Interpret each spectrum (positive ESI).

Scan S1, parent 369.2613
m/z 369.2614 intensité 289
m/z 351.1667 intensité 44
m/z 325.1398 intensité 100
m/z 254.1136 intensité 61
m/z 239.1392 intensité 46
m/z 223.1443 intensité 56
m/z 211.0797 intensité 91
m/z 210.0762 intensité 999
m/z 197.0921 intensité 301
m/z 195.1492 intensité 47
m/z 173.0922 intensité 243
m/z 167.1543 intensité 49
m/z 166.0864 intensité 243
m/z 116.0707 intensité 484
By mass alone: 116.0707 C5H10NO2+. RT 1.5 min.

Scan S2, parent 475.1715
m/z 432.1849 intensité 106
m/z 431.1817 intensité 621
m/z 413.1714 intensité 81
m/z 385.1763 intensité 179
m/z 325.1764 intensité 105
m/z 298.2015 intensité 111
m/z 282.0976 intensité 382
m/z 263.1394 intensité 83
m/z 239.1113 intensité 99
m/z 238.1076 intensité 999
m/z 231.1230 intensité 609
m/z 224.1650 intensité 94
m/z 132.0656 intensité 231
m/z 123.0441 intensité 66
Candidate ion formulas, none certain: C23H27N2O9+, score 0.51. If C23H27N2O9+: fragment formulas: 431.1817 C22H27N2O7+, 413.1714 C22H25N2O6+, 385.1763 C21H25N2O5+, 282.0976 C13H16NO6+, 263.1394 C14H19N2O3+, 238.1076 C12H16NO4+, 231.1230 C11H19O5+, 224.1650 C13H22NO2+, 132.0656 C5H10NO3+, 123.0441 C7H7O2+. Precursor loses CO2 to 431.1817. RT 3.5 min.

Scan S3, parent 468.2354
m/z 424.2447 intensité 102 <C21H34N3O6+ (CO2 lost)>
m/z 359.1604 intensité 86 <C19H23N2O5+>
m/z 325.1762 intensité 193 <C16H25N2O5+>
m/z 307.1653 intensité 193 <C16H23N2O4+>
m/z 281.1863 intensité 215 <C15H25N2O3+>
m/z 280.1741 intensité 85
m/z 279.1705 intensité 899 <C15H23N2O3+>
m/z 265.1552 intensité 144 <C14H21N2O3+>
m/z 226.1074 intensité 86 <C11H16NO4+>
m/z 210.0762 intensité 175 <C10H12NO4+>
m/z 182.1177 intensité 133 <C10H16NO2+>
m/z 166.0864 intensité 999 <C9H12NO2+>
m/z 120.0808 intensité 83 <C8H10N+>
m/z 116.0707 intensité 245 <C5H10NO2+>
Best ion formula, uncertain: C22H34N3O8+. This scan alone may not settle the call. Estimated probability 0.73. RT 3.7 min.

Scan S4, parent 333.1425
m/z 333.1425 intensité 999 <C15H22N2NaO5+ (precursor)>
m/z 315.0970 intensité 49
m/z 270.0971 intensité 65
m/z 269.0911 intensité 45
m/z 252.1232 intensité 70 <C13H18NO4+ (C2H4NNaO lost)>
m/z 244.0459 intensité 54
m/z 235.1057 intensité 460 <C10H16N2NaO3+ (C5H6O2 lost)>
m/z 234.0741 intensité 202 <C10H13NNaO4+ (C5H9NO lost)>
m/z 221.0925 intensité 70 <C11H13N2O3+>
m/z 190.0841 intensité 155 <C9H13NNaO2+>
m/z 188.0698 intensité 40 <C11H10NO2+>
m/z 173.1287 intensité 114 <C8H17N2O2+>
m/z 132.1021 intensité 78 <C6H14NO2+>
m/z 121.0262 intensité 103 <C5H6NaO2+>
Best ion formula, uncertain: C15H22N2NaO5+. Estimated probability 0.88. RT 2.7 min.

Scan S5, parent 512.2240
m/z 512.2255 intensité 36 <C23H34N3O10+ (precursor)>
m/z 466.2194 intensité 81 <C22H32N3O8+ (CH2O2 lost)>
m/z 412.1580 intensité 20
m/z 335.1603 intensité 97 <C17H23N2O5+>
m/z 307.1656 intensité 83 <C16H23N2O4+>
m/z 285.1169 intensité 80
m/z 284.1132 intensité 999 <C13H18NO6+>
m/z 256.1181 intensité 109 <C12H18NO5+>
m/z 249.0790 intensité 22
m/z 238.1077 intensité 156 <C12H16NO4+>
m/z 229.1187 intensité 53 <C10H17N2O4+>
m/z 156.0767 intensité 32
m/z 132.0655 intensité 24
m/z 116.0706 intensité 39
Best ion formula, uncertain: C23H34N3O10+. This ion alone may not settle the call. Estimated probability 0.54. RT 3.0 min.

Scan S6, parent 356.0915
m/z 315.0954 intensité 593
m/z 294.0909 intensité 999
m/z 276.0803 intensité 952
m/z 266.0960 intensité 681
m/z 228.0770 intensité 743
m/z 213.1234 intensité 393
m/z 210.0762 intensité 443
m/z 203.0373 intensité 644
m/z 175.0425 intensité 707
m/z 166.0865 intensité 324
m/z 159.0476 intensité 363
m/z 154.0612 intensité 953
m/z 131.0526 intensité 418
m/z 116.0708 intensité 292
Candidate ion formulas, none certain: C14H18N3O6S+, score 0.84. Top candidate: [M+H]+ of C14H17N3O6S. If C14H18N3O6S+: peaks explained: 294.0909 C13H16N3O3S+, 276.0803 C13H14N3O2S+, 266.0960 C12H16N3O2S+, 228.0770 C12H10N3O2+, 210.0762 C10H12NO4+, 203.0373 C8H11O4S+, 175.0425 C7H11O3S+, 166.0865 C9H12NO2+, 159.0476 C7H11O2S+, 154.0612 C6H8N3O2+, 131.0526 C6H11OS+, 116.0708 C5H10NO2+. RT 1.2 min.

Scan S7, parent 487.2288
m/z 425.2299 intensité 61 <C21H33N2O7+ (CH2O3 lost)>
m/z 395.1820 intensité 58 <C19H27N2O7+ (C3H8O3 lost)>
m/z 344.1711 intensité 115 <C16H26NO7+>
m/z 326.1600 intensité 237 <C16H24NO6+>
m/z 282.1704 intensité 230 <C15H24NO4+>
m/z 264.0870 intensité 54 <C13H14NO5+>
m/z 259.0815 intensité 714 <C11H15O7+>
m/z 256.0815 intensité 65 <C11H14NO6+>
m/z 252.1234 intensité 87 <C13H18NO4+>
m/z 241.0712 intensité 105 <C11H13O6+>
m/z 236.0921 intensité 64 <C12H14NO4+>
m/z 229.1551 intensité 71 <C11H21N2O3+>
m/z 197.0810 intensité 91 <C10H13O4+>
m/z 116.0707 intensité 999 <C5H10NO2+>
Best ion formula, uncertain: C22H35N2O10+. Estimated probability 0.57. RT 3.0 min.

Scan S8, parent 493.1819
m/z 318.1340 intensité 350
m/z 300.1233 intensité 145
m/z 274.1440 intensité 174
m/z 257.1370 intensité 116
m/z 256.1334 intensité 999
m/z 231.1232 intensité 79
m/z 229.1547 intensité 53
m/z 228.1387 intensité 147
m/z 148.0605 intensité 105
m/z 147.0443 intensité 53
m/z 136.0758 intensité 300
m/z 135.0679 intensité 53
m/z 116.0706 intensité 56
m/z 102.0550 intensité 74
Candidate ion formulas, none certain: C23H29N2O10+, score 0.81; C24H33N2O5S2+, score 0.17. Top candidate: [M+H]+ of C23H28N2O10. If C23H29N2O10+: fragments: 318.1340 C17H20NO5+, 300.1233 C17H18NO4+, 274.1440 C16H20NO3+, 256.1334 C16H18NO2+, 231.1232 C11H19O5+, 229.1547 C11H21N2O3+, 228.1387 C15H18NO+, 148.0605 C5H10NO4+, 147.0443 C9H7O2+, 136.0758 C8H10NO+, 116.0706 C5H10NO2+, 102.0550 C4H8NO2+. RT 3.2 min.

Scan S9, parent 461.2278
m/z 325.2279 intensité 479 <C21H29N2O+>
m/z 286.1439 intensité 152 <C17H20NO3+>
m/z 284.1283 intensité 92 <C17H18NO3+>
m/z 269.1577 intensité 102
m/z 268.1548 intensité 999 <C14H22NO4+>
m/z 258.1494 intensité 162 <C16H20NO2+>
m/z 250.1439 intensité 349 <C14H20NO3+>
m/z 240.1386 intensité 666 <C16H18NO+>
m/z 224.1649 intensité 383 <C13H22NO2+>
m/z 222.1490 intensité 105 <C13H20NO2+>
m/z 206.1543 intensité 222 <C13H20NO+>
m/z 166.0865 intensité 244 <C9H12NO2+>
m/z 123.0805 intensité 118 <C8H11O+>
m/z 120.0809 intensité 537 <C8H10N+>
Best ion formula, uncertain: C24H33N2O7+. Estimated probability 0.55. RT 5.3 min.

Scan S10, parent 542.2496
m/z 498.2616 intensité 39
m/z 435.1845 intensité 34
m/z 401.2077 intensité 54 <C22H29N2O5+>
m/z 383.1970 intensité 126 <C22H27N2O4+>
m/z 356.2055 intensité 104
m/z 355.2021 intensité 695 <C21H27N2O3+>
m/z 298.1287 intensité 39
m/z 270.1340 intensité 28
m/z 252.1234 intensité 76 <C13H18NO4+>
m/z 240.1386 intensité 35
m/z 236.1285 intensité 39
m/z 209.1369 intensité 60
m/z 208.1335 intensité 999 <C12H18NO2+>
m/z 116.0707 intensité 36
Best ion formula, uncertain: C28H36N3O8+. This ion alone may not settle the call. Estimated probability 0.54. RT 4.7 min.

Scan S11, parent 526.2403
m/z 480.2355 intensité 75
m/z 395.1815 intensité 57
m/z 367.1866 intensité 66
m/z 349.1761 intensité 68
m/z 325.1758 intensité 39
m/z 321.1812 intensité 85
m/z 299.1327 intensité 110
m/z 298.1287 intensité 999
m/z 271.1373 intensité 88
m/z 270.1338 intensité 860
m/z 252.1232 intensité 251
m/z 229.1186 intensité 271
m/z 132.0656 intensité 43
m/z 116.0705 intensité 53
Candidate ion formulas, none certain: C24H36N3O10+, score 0.51; C25H40N3O5S2+, score 0.17. Top candidate: [M+H]+ of C24H35N3O10. If C24H36N3O10+: peaks explained: 480.2355 C23H34N3O8+, 395.1815 C19H27N2O7+, 367.1866 C18H27N2O6+, 349.1761 C18H25N2O5+, 321.1812 C17H25N2O4+, 298.1287 C14H20NO6+, 270.1338 C13H20NO5+, 252.1232 C13H18NO4+, 229.1186 C10H17N2O4+, 132.0656 C5H10NO3+, 116.0705 C5H10NO2+. RT 2.9 min.

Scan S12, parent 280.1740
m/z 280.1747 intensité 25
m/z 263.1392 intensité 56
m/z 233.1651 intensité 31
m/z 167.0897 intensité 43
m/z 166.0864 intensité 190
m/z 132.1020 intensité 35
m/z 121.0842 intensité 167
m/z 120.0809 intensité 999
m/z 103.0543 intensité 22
Tentatively 2-[[(2S)-2-amino-3-phenylpropanoyl]amino]hexanoic acid, CCCCC(NC(=O)C(N)Cc1ccccc1)C(=O)O or a related isomer (C15H22N2O3, [M+H]+). Class: Carboxylic acids and derivatives. What was isolated is the M+1 isotope of that ion. Estimated probability 0.52. RT 2.5 min.

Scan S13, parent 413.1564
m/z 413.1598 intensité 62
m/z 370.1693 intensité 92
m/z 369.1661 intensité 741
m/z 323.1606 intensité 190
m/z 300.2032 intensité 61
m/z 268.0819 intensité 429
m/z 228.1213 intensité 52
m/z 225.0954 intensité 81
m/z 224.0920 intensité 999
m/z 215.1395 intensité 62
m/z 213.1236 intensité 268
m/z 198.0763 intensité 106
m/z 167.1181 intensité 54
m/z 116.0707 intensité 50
Candidate ion formulas, none certain: C19H29N2O4S2+, score 0.57; C18H25N2O9+, score 0.43. Top candidate: [M+H]+ of C19H28N2O4S2. If C19H29N2O4S2+: peaks explained: 369.1661 C18H29N2O2S2+, 323.1606 C17H27N2S2+, 268.0819 C13H18NOS2+, 224.0920 C11H14NO4+, 215.1395 C10H19N2O3+, 213.1236 C10H17N2O3+, 198.0763 C9H12NO4+, 167.1181 C9H15N2O+, 116.0707 C5H10NO2+. Precursor loses CO2 to 369.1661. RT 2.5 min.

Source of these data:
Species: Pseudomonas sp. GM74
Acquired on: Q Exactive
Study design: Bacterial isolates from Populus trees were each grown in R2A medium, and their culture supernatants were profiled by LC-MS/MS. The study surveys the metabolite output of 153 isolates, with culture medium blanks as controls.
Strain: Pseudomonas sp. GM74
Medium: R2A
Extract: methanol-water (1:1)
Method: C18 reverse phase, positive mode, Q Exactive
Material: culture supernatant
Data set: Populus trees 153 microbial isolates
Tags: Populus tree, Plant-microbiome
